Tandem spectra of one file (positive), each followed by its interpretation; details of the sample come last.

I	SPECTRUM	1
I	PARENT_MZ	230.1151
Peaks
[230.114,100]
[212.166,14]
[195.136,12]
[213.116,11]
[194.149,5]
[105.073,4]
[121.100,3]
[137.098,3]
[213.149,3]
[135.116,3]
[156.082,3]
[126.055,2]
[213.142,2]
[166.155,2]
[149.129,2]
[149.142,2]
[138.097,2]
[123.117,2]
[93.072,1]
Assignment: By mass alone: 135.116 C10H15+, 123.117 C9H15+. RT 0.4 min.

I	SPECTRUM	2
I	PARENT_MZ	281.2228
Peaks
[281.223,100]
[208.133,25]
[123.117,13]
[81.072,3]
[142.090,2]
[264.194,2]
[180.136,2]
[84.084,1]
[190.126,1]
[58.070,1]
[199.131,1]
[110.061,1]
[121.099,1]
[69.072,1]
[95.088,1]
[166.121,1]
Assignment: Ranked ion formulas (unconfirmed): C16H29N2O2+ 0.77. The first would be C16H28N2O2 as [M+H]+. Under C16H29N2O2+: peaks explained: 208.133 C12H18NO2+, 123.117 C9H15+. RT 0.4 min.

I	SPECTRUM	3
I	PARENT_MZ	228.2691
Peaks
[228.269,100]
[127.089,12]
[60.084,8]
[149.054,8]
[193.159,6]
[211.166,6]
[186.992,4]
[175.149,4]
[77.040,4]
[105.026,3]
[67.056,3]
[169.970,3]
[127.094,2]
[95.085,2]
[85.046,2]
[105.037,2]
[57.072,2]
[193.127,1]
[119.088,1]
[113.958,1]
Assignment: Ion formula probably C15H34N+. This spectrum alone may not be enough to confirm it. RT 0.9 min.

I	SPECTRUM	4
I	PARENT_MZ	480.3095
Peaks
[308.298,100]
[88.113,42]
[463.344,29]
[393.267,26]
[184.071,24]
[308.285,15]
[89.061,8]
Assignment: By mass alone: 89.061 C4H9O2+, 88.113 C5H14N+. RT 1.0 min.

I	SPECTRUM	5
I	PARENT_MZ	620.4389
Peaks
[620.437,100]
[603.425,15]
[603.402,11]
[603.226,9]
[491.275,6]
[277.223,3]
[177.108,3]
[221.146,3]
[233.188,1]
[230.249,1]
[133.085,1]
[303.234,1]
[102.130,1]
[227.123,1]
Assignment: Ion formula probably C32H62NO10+. This scan alone may not settle the call. RT 1.0 min.

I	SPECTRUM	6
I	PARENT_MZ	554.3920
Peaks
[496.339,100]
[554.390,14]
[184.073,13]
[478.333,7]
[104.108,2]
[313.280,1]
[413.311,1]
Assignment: Ranked ion formulas (unconfirmed): C33H52N3O4+ 0.12. RT 1.6 min.

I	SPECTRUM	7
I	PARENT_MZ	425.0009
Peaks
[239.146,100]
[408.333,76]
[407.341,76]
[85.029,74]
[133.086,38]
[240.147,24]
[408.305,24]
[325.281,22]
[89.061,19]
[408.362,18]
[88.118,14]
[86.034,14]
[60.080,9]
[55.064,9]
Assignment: By mass alone: 85.029 C4H5O2+, 60.080 C3H10N+. RT 1.8 min.

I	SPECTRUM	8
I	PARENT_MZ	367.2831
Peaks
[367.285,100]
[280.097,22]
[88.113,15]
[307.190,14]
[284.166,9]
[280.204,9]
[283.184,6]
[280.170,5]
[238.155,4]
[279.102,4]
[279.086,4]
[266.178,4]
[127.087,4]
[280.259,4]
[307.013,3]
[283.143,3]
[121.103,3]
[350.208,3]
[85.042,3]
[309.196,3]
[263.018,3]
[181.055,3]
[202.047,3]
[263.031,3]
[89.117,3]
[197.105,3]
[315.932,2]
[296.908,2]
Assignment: By mass alone: 88.113 C5H14N+. RT 1.9 min.

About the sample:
Species: Mus musculus
This injection: health: control; enos background: +/+; material: sciatic nerve; genotype: db/m
Study: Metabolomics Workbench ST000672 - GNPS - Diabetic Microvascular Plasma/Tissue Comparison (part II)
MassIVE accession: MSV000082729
